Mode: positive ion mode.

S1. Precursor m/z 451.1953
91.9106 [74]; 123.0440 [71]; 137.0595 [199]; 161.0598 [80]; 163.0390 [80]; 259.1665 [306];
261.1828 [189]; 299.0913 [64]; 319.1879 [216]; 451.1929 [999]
Small ions: 123.0440 C7H7O2+. No formula scored well. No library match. Elutes at 241 s.

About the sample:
Organism: Mus musculus
MS platform: Q Exactive
Run details: material: feces; treatment: heat-killed Mycobacterium vaccae immunization (vs vehicle); setting: chronic disruption of rhythms; time: day -1; social defeat: SD; latitude and longitude as deposited: 40.10 N, 107.25 W; method: C18 reverse phase, positive mode, Q Exactive; strain: C57BL/6N
Dataset: ONR Primary - Stool
Repository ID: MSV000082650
